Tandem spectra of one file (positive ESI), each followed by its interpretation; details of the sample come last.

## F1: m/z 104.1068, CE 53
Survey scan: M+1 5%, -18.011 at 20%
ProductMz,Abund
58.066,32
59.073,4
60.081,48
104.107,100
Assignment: Losses from the precursor: C2H6O to 58.066. Main product ions: 60.081 C3H10N+, 58.066 C3H8N+. Tentatively Choline, C[N+](C)(C)CCO (C5H14NO, [M]+). Likely class: Organonitrogen compounds. (p = 0.67). Observed at 1246 s.
Candidates for C5H14NO [M]+, with the chance of each: Choline, C[N+](C)(C)CCO: 0.67; other: 0.33

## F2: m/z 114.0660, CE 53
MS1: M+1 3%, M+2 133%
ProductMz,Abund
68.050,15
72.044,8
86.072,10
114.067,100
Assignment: Losses from the precursor: CO to 86.072. Ion C4H8N3O+, likely [M+H]+ of C4H7N3O; structure open. (p = 0.79). Observed at 1243 s.
Candidates, with the chance of each: Creatinine, CN1CC(=O)NC1=N as [M+H]+: 0.27; Creatine, CN(CC(=O)O)C(=N)N as [M+H-H2O]+: 0.06; 5-amino-4-methyl-1,2-dihydropyrazol-3-one, Cc1c(N)[nH][nH]c1=O as [M+H]+: 0.04; other: 0.63

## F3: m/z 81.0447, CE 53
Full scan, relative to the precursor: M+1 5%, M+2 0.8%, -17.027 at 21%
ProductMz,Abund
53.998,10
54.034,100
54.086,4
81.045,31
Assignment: Losses from the precursor: HCN to 54.034. Ion C4H5N2+, likely [M+H]+ of C4H4N2; structure open. (p = 0.77). Observed at 1243 s.
Candidates for C4H4N2 [M+H]+, with the chance of each: Pyrimidine, c1cncnc1: 0.30; Pyrazine, c1cnccn1: 0.26; Pyridazine, c1ccnnc1: 0.09; other: 0.35

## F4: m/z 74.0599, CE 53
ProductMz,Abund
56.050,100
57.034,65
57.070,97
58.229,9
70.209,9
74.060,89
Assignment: Losses from the precursor: NH3 to 57.034, H2O to 56.050. Ion C3H8NO+, likely [M+H]+ of C3H7NO; structure open. (p = 0.89) The spectrum may be mixed. Observed at 1247 s.
Candidates for C3H7NO [M+H]+, with the chance of each: Aminoacetone, CC(=O)CN: 0.51; other: 0.49

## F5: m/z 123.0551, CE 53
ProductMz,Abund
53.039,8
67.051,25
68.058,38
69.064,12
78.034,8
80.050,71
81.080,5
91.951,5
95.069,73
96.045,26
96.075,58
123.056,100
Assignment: Losses from the precursor: HCN to 96.045, HNCO to 80.050. The ion is C6H7N2O+. The spectrum may be mixed. Observed at 1250 s.

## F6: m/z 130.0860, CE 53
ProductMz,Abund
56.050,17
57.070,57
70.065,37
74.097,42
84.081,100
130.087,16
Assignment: Losses from the precursor: CH2O2 to 84.081, C2H4O2 to 70.065. Main product ions: 84.081 C5H10N+, 74.097 C4H12N+, 70.065 C4H8N+, 57.070 C4H9+, 56.050 C3H6N+. Ion C6H12NO2+, likely [M+H]+ of C6H11NO2; structure open. (p = 0.77) The spectrum may be mixed. Observed at 1250 s.
Candidates for C6H11NO2 [M+H]+, with the chance of each: Pipecolic acid, O=C(O)C1CCCCN1: 0.27; other: 0.73

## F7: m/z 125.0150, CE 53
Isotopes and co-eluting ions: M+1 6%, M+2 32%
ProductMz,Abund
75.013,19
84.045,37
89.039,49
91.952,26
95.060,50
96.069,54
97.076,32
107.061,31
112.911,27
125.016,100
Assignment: Losses from the precursor: HCl to 89.039. Ion formula probably C7H6Cl+. A better scan would help confirm this. Observed at 1247 s.

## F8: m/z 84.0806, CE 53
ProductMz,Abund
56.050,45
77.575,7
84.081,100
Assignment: Losses from the precursor: C2H4 to 56.050. Ion C5H10N+, likely [M+H]+ of C5H9N; structure open. A better scan would help confirm this. (p = 0.80) The spectrum may be mixed. Observed at 1250 s.
Candidates, with the chance of each: Pentanenitrile, CCCCC#N as [M+H]+: 0.08; Prolinol, OCC1CCCN1 as [M+H-H2O]+: 0.03; other: 0.89

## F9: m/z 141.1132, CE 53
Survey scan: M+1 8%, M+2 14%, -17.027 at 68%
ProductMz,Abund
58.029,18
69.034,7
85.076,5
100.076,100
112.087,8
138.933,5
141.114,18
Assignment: Fragment formulas: 112.087 C5H10N3+, 85.076 C4H9N2+. Ion formula probably C6H13N4+. Much of the strong signal is not assigned to this ion. Observed at 1243 s.

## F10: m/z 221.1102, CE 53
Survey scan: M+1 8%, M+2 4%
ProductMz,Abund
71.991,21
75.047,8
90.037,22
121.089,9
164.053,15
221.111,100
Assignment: Assigned ions: 164.053 C9H10NS+, 90.037 C3H8NS+, 71.991 C2H2NS+. Likely Xylazine, Cc1cccc(C)c1NC1=NCCCS1 (C12H16N2S, [M+H]+). Likely class: Benzene and substituted derivatives. (p = 0.77). Observed at 1247 s.
Candidates for C12H16N2S [M+H]+, with the chance of each: Xylazine, Cc1cccc(C)c1NC1=NCCCS1: 0.77; N-(2,3-dimethylphenyl)-5,6-dihydro-4H-1,3-thiazin-2-amine, Cc1cccc(NC2=NCCCS2)c1C: 0.09; other: 0.14

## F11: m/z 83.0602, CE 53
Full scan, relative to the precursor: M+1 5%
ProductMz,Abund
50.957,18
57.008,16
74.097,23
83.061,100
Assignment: Ion formula probably C4H7N2+. Observed at 1243 s.

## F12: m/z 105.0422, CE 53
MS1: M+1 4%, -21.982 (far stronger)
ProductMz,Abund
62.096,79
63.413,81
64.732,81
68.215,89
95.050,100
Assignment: The ion is C4H6N2Na+. This ion alone may not settle the call. Observed at 1250 s.

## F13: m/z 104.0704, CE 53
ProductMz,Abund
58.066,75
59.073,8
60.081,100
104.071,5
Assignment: Losses from the precursor: CO2 to 60.081, CH2O2 to 58.066. Ion C4H10NO2+, likely [M+H]+ of C4H9NO2; structure open. (p = 0.74) The spectrum may be mixed. Observed at 1240 s.

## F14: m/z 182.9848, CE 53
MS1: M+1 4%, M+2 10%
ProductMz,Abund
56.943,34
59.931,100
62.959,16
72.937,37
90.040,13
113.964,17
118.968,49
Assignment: Likely inorganic or metal-containing ion. (p = 0.80). Observed at 1250 s.

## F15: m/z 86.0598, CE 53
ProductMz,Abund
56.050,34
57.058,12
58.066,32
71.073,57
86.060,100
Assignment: Losses from the precursor: CO to 58.066, CH2O to 56.050. Peaks explained: 58.066 C3H8N+, 56.050 C3H6N+. Ion C4H8NO+, likely [M+H]+ of C4H7NO; structure open. (p = 0.88) The spectrum may be mixed. Observed at 1241 s.
Candidates for C4H7NO [M+H]+, with the chance of each: 2-Pyrrolidinone, OC1=NCCC1: 0.13; 1-(aziridin-1-yl)ethanone, CC(=O)N1CC1: 0.04; other: 0.83

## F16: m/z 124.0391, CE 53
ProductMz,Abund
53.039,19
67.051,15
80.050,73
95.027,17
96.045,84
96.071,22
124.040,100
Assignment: Losses from the precursor: CO to 96.045, CO2 to 80.050. Likely nicotinic acid, O=C(O)c1cccnc1 or a close isomer (C6H5NO2, [M+H]+). Likely class: Pyridines and derivatives. (p = 0.72) The spectrum may be mixed. Observed at 1244 s.
Candidates for C6H5NO2 [M+H]+, with the chance of each: nicotinic acid, O=C(O)c1cccnc1: 0.36; Isonicotinic acid, O=C(O)c1ccncc1: 0.07; 1,4-dihydrofuro[3,4-b]pyrrol-6-one, O=C1OCc2cc[nH]c21: 0.03; other: 0.54

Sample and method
Species: Rattus norvegicus
MS platform: Thermo Q Exactive Orbitrap
Run details: dose: 15 mg/kg/day; treatment: fluoxetine; health: chronic social isolation (depression model); time: 3 weeks treatment; material: serum; chromatography: HILIC; SeQuant ZIC-HILIC (150 x 2.1mm,5um)
Title: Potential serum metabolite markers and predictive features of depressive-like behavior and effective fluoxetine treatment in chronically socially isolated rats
